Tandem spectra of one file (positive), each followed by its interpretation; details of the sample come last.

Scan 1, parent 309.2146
dominant (> 50 %): 126.0527 [C4H9NNaO2+]; 184.1696 [C11H22NO+]; 251.2094 [C13H28N2NaO+ (loss of C2H2O2)]; 309.2146 [precursor]
intermediate (10–50 %): 206.1516 [C11H21NNaO+]
minor (≤ 10 %): 127.1117 [C8H15O+]; 185.1727; 207.1547; 252.2126
Interpretation: Likely carboxymethyl-dimethyl-[3-(octanoylamino)propyl]azanium, CCCCCCCC(=O)NCCC[N+](C)(C)CC(=O)[O-] (C15H30N2O3, [M+Na]+). Likely class: Carboxylic acids and derivatives. Retention time: 3.4 min.
Candidates for C15H30N2O3 [M+Na]+, with the chance of each: carboxymethyl-dimethyl-[3-(octanoylamino)propyl]azanium, CCCCCCCC(=O)NCCC[N+](C)(C)CC(=O)[O-] (71%) | none of these (29%)

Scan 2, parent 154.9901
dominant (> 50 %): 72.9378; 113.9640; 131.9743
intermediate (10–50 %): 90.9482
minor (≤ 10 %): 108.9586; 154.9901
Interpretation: Reads as inorganic or metal-containing ion. Retention time: 3.4 min.

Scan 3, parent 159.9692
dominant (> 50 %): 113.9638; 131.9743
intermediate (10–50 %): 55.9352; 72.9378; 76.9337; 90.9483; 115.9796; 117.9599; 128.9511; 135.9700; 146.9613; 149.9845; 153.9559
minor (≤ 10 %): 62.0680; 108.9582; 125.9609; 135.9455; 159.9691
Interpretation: Reads as inorganic or metal-containing ion. Retention time: 3.5 min.

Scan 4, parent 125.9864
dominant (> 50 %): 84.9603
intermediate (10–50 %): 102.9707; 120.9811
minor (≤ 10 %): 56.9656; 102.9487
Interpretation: Reads as inorganic or metal-containing ion. Retention time: 3.6 min.

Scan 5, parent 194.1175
dominant (> 50 %): 135.0441 [C8H7O2+ (loss of C3H9N)]; 194.1175 [precursor]
intermediate (10–50 %): 58.0659 [C3H8N+]
minor (≤ 10 %): 84.9603; 102.9704; 107.0496; 111.9688; 129.9791; 136.0472; 188.9241
Interpretation: Ion formula C11H16NO2+; adduct and structure open. This scan alone may not settle the call. Retention time: 3.6 min.
Candidates for C11H16NO2 [M]+, with the chance of each: (4-carboxyphenyl)methyl-trimethylazanium, C[N+](C)(C)Cc1ccc(C(=O)O)cc1 (47%) | (3-carboxyphenyl)methyl-trimethylazanium, C[N+](C)(C)Cc1cccc(C(=O)O)c1 (4%) | none of these (49%)

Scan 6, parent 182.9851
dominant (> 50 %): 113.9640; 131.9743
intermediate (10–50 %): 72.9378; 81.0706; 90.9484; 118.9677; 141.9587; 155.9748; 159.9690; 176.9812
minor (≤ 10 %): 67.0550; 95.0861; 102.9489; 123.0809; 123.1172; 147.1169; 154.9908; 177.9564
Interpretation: Reads as inorganic or metal-containing ion. Retention time: 3.7 min.

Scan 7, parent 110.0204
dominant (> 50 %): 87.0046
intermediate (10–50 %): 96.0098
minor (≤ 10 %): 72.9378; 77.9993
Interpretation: Probably not a sample metabolite as such: magnesium adduct ion, MgC2H4N3O+. Retention time: 3.9 min.

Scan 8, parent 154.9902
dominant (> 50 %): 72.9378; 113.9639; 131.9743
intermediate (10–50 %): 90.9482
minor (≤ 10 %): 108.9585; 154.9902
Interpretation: Reads as inorganic or metal-containing ion. Retention time: 3.9 min.

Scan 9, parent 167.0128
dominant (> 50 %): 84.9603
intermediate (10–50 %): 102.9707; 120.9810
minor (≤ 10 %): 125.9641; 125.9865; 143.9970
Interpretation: Reads as inorganic or metal-containing ion. Retention time: 3.9 min.

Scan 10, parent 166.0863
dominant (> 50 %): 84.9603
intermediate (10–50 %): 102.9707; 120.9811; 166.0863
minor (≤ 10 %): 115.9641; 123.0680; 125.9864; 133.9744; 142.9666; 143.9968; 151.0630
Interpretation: Ion formula C9H12NO2+; adduct and structure open. Much of the strong signal is not assigned to this ion. Retention time: 4.0 min.

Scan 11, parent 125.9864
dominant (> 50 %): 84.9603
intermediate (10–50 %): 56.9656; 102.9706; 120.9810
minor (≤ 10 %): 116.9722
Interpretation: Reads as inorganic or metal-containing ion. Retention time: 4.1 min.

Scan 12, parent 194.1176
dominant (> 50 %): 135.0440 [C8H7O2+ (loss of C3H9N)]; 194.1176 [precursor]
intermediate (10–50 %): 58.0659 [C3H8N+]
minor (≤ 10 %): 84.9602; 107.0493 [C7H7O+ (loss of C4H9NO)]; 111.9685; 112.9673; 129.9791; 136.0472; 148.9771; 188.9249
Interpretation: C11H16NO2+; most likely C11H15NO2 as [M+H]+. No structure assigned. This scan alone may not settle the call. Retention time: 4.1 min.
Candidates for C11H15NO2 [M+H]+, with the chance of each: 1,3-Benzodioxolylbutanamine, CCC(N)Cc1ccc2c(c1)OCO2 (11%) | CNC(C)Cc1cccc(C(=O)O)c1 (in silico) (5%) | 3-[[ethyl(methyl)amino]methyl]benzoic acid, CCN(C)Cc1cccc(C(=O)O)c1 (4%) | none of these (80%)

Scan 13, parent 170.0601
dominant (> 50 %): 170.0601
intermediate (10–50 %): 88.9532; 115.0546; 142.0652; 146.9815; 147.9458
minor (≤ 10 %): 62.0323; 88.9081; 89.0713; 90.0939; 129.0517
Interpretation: Ion formula C11H8NO+; adduct and structure open. Retention time: 4.1 min.

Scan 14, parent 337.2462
dominant (> 50 %): 126.0528 [C4H9NNaO2+]; 279.2406 [C15H32N2NaO+ (loss of C2H2O2)]; 337.2461 [precursor]
intermediate (10–50 %): 212.2010 [C13H26NO+]; 234.1829 [C13H25NNaO+]
minor (≤ 10 %): 155.1433 [C10H19O+]; 212.2215; 213.2044; 235.1862; 280.2440
Interpretation: Likely 2-[3-(decanoylamino)propyl-dimethylazaniumyl]acetate, CCCCCCCCCC(=O)NCCC[N+](C)(C)CC(=O)[O-] (C17H34N2O3, [M+Na]+). Retention time: 4.2 min.
Candidates for C17H34N2O3 [M+Na]+, with the chance of each: 2-[3-(decanoylamino)propyl-dimethylazaniumyl]acetate, CCCCCCCCCC(=O)NCCC[N+](C)(C)CC(=O)[O-] (72%) | none of these (28%)

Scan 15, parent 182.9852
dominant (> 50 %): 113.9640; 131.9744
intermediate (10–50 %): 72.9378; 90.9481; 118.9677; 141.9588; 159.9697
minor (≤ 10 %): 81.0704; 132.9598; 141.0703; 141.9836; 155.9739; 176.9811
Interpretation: Reads as inorganic or metal-containing ion. Retention time: 4.2 min.

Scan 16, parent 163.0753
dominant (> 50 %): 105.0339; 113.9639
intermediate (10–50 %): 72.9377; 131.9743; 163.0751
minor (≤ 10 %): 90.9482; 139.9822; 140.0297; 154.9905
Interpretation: Ion formula C10H11O2+; adduct and structure open. Retention time: 4.3 min.

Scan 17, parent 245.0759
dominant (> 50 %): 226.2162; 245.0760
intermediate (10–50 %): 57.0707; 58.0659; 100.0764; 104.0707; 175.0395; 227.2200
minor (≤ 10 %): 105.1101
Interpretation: Low-mass fragments fit 104.0707 C4H10NO2+, 100.0764 C5H10NO+, 58.0659 C3H8N+. No formula scored well. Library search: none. Retention time: 4.4 min.

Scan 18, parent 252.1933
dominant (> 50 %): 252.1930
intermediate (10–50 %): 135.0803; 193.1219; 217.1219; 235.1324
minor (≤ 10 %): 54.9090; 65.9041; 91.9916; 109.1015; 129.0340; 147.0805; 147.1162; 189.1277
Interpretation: Tentative composition C13H27NNaO2+. This ion alone may not settle the call. Retention time: 4.5 min.

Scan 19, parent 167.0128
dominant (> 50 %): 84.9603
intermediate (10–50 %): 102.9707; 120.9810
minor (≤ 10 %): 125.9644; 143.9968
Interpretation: Reads as inorganic or metal-containing ion. Retention time: 4.5 min.

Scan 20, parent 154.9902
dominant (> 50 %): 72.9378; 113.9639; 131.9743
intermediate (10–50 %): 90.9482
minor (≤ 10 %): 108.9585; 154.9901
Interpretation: Reads as inorganic or metal-containing ion. Retention time: 4.5 min.

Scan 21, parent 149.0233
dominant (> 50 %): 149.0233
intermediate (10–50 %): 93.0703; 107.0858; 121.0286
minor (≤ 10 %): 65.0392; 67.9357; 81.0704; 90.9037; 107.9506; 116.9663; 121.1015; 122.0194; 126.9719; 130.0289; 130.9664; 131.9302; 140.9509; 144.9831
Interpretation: Tentative composition C8H5O3+. Retention time: 4.5 min.

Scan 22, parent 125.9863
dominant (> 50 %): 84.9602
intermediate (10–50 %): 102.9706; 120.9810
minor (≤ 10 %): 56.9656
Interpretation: Probably not a sample metabolite as such: calcium adduct ion, CaC3H4NO2+. Retention time: 4.6 min.

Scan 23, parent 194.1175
dominant (> 50 %): 135.0441 [C8H7O2+ (loss of C3H9N)]; 194.1175 [precursor]
intermediate (10–50 %): 58.0659 [C3H8N+]
minor (≤ 10 %): 84.9602; 107.0492 [C7H7O+ (loss of C4H9NO)]; 111.9687; 129.9789; 136.0472; 148.9764; 189.0436
Interpretation: Ion formula C11H16NO2+; adduct and structure open. This scan alone may not settle the call. Retention time: 4.6 min.
Candidates for C11H16NO2 [M]+, with the chance of each: (4-carboxyphenyl)methyl-trimethylazanium, C[N+](C)(C)Cc1ccc(C(=O)O)cc1 (47%) | none of these (53%)

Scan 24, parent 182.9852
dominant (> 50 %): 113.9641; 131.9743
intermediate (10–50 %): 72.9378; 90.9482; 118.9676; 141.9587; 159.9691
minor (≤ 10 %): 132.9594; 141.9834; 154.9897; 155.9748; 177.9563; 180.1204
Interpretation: Reads as inorganic or metal-containing ion. Retention time: 4.8 min.

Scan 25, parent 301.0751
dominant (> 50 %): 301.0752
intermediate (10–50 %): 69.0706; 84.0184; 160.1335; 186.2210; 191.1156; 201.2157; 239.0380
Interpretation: Ion formula C18H15NaOP+; adduct and structure open. This ion alone may not settle the call. Retention time: 4.8 min.

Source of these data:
Organism: Rattus norvegicus
Instrument: Q Exactive
Study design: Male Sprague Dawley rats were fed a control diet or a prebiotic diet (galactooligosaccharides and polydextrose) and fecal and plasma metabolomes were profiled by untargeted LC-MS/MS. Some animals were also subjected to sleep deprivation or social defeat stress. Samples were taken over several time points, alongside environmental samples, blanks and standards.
Sample: sleep: sleep deprivation; material: blood plasma; extract: methanol-water methanol-water (4:1); latitude and longitude as deposited: 42.06 N, 87.67 W; treatment: prebiotic diet (GOS and polydextrose); strain: Sprague Dawley; time: time point 4; method: C18 reverse phase, positive mode, Q Exactive
Data set: ONR Primary - Stool and Plasma
